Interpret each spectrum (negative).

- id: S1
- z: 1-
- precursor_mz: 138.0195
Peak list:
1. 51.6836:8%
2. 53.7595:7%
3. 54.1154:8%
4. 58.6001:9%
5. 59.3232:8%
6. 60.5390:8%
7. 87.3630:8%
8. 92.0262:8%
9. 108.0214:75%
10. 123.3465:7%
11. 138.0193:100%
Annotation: [M-H]- of C6H5NO3; best candidate, uncertain: 4-Nitrophenol, O=[N+]([O-])c1ccc(O)cc1. tR 12.0 min. Energy setting: 35.

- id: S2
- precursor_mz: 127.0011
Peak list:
1. 59.0134:100% "C2H3O2-"
2. 90.0268:17%
3. 92.0742:19%
4. 112.9406:17%
Annotation: C3H4NaO4-; most likely C3H6O4 as [M+Na-2H]-. No structure assigned. Another ion of the same compound would help confirm this. Estimated probability 0.74. tR 11.9 min. Energy setting: 35.

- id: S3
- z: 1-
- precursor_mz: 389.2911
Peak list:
1. 59.0135:100% "C2H3O2-"
2. 144.0254:5%
3. 144.9746:5%
4. 192.9584:5%
5. 198.2267:5%
6. 251.0403:5%
7. 256.7618:5%
8. 327.2274:5%
9. 353.7275:5%
Annotation: Best ion formula, uncertain: C21H41O6-. Estimated probability 0.86. tR 12.0 min. Energy setting: 35.

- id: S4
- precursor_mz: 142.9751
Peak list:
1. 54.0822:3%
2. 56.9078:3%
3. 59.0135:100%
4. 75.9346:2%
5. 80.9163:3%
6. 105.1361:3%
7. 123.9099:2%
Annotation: Best ion formula, uncertain: C2H4ClO5-. Another ion of the same compound would help confirm this. Estimated probability 0.67. The spectrum may be mixed. tR 12.0 min. Energy setting: 35.

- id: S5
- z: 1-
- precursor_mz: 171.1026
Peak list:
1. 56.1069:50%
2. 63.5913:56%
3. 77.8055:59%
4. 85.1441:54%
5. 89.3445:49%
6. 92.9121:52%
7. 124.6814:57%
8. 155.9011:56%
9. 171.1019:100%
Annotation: Best ion formula, uncertain: C9H15O3-. This scan alone may not settle the call. Some main peaks are unassigned, so the spectrum may be mixed. The spectrum may be mixed. tR 12.0 min. Energy setting: 35.

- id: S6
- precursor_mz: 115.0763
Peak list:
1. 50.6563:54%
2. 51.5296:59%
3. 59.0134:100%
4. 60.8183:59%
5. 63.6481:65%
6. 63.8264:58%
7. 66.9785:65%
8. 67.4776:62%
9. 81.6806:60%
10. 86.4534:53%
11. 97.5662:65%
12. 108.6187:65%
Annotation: Best ion formula, uncertain: C6H11O2-. This scan alone may not settle the call. Some main peaks are unassigned, so the spectrum may be mixed. The spectrum may be mixed. tR 12.0 min. Energy setting: 35.

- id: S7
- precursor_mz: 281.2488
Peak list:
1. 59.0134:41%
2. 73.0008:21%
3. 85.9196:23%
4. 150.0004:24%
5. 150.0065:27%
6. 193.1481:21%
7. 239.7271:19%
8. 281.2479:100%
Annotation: Best ion formula, uncertain: C18H33O2-. tR 11.9 min. Energy setting: 35.

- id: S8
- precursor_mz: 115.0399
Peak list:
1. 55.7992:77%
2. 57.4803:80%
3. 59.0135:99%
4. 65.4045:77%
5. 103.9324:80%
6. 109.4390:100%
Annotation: Composition C5H7O3-; not identified further. This scan alone may not settle the call. Some main peaks are unassigned, so the spectrum may be mixed. The spectrum may be mixed. tR 12.0 min. Energy setting: 35.

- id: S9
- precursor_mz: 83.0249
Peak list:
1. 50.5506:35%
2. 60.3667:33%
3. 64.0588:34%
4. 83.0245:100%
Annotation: Best ion formula, uncertain: C3H3N2O-. This scan alone may not settle the call. Some main peaks are unassigned, so the spectrum may be mixed. tR 12.0 min. Energy setting: 35.

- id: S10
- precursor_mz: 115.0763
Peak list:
1. 59.0132:78% "C2H3O2-"
2. 71.0498:83% "C4H7O-"
3. 104.9953:79%
4. 115.0760:100% "C6H11O2- precursor"
Annotation: C6H11O2-; most likely C6H12O2 as [M-H]-. No structure assigned. Estimated probability 0.75. The spectrum may be mixed. tR 11.9 min. Energy setting: 35.
Structure candidates for C6H12O2 [M-H]-, most likely first: 1-hydroxy-4-methylpentan-2-one, CC(C)CC(=O)CO 0.09 | 1-(2-methylpropoxy)ethenol, C=C(O)OCC(C)C 0.05 | Isobutyl acetate, CC(=O)OCC(C)C 0.05 | Butyl acetate, CCCCOC(C)=O 0.04 | other 0.77

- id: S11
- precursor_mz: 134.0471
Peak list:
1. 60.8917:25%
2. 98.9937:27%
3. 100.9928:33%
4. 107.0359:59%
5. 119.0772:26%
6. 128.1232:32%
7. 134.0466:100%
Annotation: Best ion formula, uncertain: C5H4N5-. tR 12.0 min. Energy setting: 35.

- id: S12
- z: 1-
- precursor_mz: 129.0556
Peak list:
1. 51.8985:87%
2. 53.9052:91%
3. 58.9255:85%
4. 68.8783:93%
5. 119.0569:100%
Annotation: Composition C6H9O3-; not identified further. This scan alone may not settle the call. Some main peaks are unassigned, so the spectrum may be mixed. tR 12.0 min. Energy setting: 35.

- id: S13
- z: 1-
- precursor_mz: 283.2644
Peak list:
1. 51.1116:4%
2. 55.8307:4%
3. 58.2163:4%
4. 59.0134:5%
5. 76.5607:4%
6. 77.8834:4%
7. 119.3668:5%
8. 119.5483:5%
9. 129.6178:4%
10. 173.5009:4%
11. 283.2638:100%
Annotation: Composition C18H35O2-; not identified further. This scan alone may not settle the call. tR 12.0 min. Energy setting: 35.

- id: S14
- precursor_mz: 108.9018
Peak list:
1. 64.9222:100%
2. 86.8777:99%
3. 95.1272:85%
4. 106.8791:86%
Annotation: Reads as inorganic or metal-containing ion. Estimated probability 0.65. tR 12.0 min. Energy setting: 35.

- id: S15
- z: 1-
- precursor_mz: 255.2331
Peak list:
1. 52.0413:2%
2. 57.9020:2%
3. 59.0135:100% "C2H3O2-"
4. 71.0836:3%
5. 83.8754:3%
6. 95.1227:3%
7. 107.0104:3%
8. 125.9407:2%
9. 156.9904:6%
10. 229.2594:3%
11. 255.2327:78% "C16H31O2- precursor"
Annotation: Composition C16H31O2-; not identified further. This scan alone may not settle the call. Estimated probability 0.98. tR 12.0 min. Energy setting: 35.
Structure candidates for C16H32O2 [M-H]-, most likely first: Tetradecyl acetate, CCCCCCCCCCCCCCOC(C)=O 0.22 | tetradecan-2-yl acetate, CCCCCCCCCCCCC(C)OC(C)=O 0.04 | other 0.74

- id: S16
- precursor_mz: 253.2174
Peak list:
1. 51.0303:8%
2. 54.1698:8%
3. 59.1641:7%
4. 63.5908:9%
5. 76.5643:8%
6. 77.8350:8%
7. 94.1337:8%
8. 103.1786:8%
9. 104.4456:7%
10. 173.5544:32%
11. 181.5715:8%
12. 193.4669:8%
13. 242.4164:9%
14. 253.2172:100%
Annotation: Best ion formula, uncertain: C16H29O2-. This scan alone may not settle the call. tR 11.9 min. Energy setting: 35.

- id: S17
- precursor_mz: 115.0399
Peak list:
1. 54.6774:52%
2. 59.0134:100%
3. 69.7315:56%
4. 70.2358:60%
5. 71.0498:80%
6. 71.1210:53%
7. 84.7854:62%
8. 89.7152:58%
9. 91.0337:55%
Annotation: C5H7O3-; most likely C5H8O3 as [M-H]-. No structure assigned. Some main peaks are unassigned, so the spectrum may be mixed. The spectrum may be mixed. tR 12.1 min. Energy setting: 35.

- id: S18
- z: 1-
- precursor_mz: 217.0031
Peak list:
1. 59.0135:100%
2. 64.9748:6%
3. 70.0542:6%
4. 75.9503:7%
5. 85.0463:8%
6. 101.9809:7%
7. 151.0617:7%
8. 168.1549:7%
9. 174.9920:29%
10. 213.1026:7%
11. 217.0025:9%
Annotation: Neutral losses: C2H2O to 174.9920. Candidate ion formulas, none certain: C4H11O6P2- 0.14. tR 11.9 min. Energy setting: 35.

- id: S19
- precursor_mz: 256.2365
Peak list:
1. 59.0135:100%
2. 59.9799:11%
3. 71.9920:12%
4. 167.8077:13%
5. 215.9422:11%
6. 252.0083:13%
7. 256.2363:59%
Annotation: C16H31O2-; most likely C16H32O2 as [M-H]-. No structure assigned. What was isolated is the M+1 isotope of that ion. Estimated probability 0.73. tR 11.9 min. Energy setting: 35.

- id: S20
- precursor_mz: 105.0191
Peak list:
1. 59.0135:100% "C2H3O2-"
Annotation: Best ion formula, uncertain: C3H5O4-. Estimated probability 0.68. tR 12.0 min. Energy setting: 35.

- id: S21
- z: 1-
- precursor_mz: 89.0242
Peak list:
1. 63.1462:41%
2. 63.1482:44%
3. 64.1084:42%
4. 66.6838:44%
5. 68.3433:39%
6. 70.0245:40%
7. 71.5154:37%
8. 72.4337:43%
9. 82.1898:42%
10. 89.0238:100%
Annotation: Best ion formula, uncertain: C3H5O3-. This scan alone may not settle the call. Some main peaks are unassigned, so the spectrum may be mixed. tR 11.9 min. Energy setting: 35.

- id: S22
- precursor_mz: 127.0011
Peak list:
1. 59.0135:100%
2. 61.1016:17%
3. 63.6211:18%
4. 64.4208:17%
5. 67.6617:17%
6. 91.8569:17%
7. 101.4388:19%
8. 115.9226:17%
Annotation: C5H3O4-; most likely C5H4O4 as [M-H]-. No structure assigned. Some main peaks are unassigned, so the spectrum may be mixed. tR 12.0 min. Energy setting: 35.

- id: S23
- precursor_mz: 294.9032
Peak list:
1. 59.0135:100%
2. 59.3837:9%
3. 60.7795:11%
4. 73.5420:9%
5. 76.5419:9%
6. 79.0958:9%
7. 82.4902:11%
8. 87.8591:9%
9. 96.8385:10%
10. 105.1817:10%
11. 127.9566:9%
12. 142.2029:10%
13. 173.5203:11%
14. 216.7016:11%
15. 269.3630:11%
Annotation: Reads as salt cluster ion (C4H6O8ClK2-). This scan alone may not settle the call. Estimated probability 0.94. tR 12.0 min. Energy setting: 35.

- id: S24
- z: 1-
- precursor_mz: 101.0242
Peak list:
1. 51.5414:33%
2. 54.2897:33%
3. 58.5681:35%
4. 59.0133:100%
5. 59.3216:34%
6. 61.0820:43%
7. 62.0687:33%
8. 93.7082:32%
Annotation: Best ion formula, uncertain: C4H5O3-. Some main peaks are unassigned, so the spectrum may be mixed. tR 12.0 min. Energy setting: 35.

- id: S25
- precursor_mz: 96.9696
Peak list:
1. 60.9928:100% "CHO3-"
2. 69.4853:9%
3. 74.6081:7%
4. 78.2259:8%
5. 78.9587:84% "CClO2-"
6. 88.9484:7%
Annotation: CH2ClO3-; most likely CH3ClO3 as [M-H]-. No structure assigned. This scan alone may not settle the call. Estimated probability 0.78. tR 12.0 min. Energy setting: 35.
Structure candidates, most likely first: chloromethanetriol, OC(O)(O)Cl as [M-H]- 0.23 | Carbonic acid, O=C(O)O as [M+Cl]- 0.06 | other 0.71

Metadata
Species: Vibrio cholerae
Acquired on: Thermo Fusion Orbitrap
Run details: material: bacterial cells; method: hilic neg; strain: N16961 background
Title: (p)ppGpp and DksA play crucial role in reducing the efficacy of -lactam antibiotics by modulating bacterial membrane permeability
